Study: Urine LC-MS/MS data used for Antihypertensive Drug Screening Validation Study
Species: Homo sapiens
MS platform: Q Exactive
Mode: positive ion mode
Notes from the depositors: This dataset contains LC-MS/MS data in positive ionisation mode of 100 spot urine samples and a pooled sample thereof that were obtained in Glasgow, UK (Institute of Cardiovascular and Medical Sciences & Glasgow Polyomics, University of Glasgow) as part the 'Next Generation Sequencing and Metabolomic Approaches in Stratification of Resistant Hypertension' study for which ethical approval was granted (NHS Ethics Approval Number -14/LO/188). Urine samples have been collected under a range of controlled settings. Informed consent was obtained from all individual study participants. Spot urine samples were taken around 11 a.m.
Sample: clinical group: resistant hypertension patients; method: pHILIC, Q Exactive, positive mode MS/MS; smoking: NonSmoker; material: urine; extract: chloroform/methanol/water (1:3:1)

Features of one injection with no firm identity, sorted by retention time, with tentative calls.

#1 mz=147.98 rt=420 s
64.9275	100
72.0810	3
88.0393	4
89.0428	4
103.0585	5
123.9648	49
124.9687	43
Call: Likely inorganic or metal-containing ion.

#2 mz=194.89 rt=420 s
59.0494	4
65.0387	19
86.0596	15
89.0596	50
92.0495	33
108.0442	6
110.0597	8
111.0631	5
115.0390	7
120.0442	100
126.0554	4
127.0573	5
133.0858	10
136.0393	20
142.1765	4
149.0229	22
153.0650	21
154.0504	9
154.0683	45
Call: Not annotated.

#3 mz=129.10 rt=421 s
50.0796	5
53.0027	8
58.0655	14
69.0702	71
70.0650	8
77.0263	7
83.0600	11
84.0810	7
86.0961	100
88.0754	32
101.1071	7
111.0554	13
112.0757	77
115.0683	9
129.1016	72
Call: By mass alone: 101.1071 C5H13N2+, 88.0754 C4H10NO+, 86.0961 C5H12N+, 83.0600 C4H7N2+.

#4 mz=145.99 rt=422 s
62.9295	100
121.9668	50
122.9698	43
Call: Likely inorganic or metal-containing ion.

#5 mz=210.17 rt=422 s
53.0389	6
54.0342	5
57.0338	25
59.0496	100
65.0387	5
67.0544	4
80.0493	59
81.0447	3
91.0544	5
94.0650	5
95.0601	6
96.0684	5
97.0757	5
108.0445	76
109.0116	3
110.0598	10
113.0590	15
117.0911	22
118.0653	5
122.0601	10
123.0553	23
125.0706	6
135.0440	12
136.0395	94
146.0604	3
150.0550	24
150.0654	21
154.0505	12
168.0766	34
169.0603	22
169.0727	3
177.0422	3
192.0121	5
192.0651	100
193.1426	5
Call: By mass alone: 97.0757 C5H9N2+, 95.0601 C5H7N2+.

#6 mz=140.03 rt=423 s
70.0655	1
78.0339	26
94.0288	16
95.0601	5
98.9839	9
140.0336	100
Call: Unassigned.

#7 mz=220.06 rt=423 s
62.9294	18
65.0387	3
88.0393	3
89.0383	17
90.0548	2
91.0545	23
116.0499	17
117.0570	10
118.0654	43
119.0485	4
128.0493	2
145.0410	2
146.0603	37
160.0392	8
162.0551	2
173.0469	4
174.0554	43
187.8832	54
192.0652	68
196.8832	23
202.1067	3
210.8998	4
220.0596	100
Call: By mass alone: 118.0654 C8H8N+, 116.0499 C8H6N+, 91.0545 C7H7+, 89.0383 C7H5+.

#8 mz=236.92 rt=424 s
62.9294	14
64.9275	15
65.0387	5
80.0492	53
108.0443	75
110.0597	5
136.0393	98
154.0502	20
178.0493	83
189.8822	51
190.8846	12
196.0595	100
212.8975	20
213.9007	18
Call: Likely inorganic or metal-containing ion. This scan alone may not settle the call.
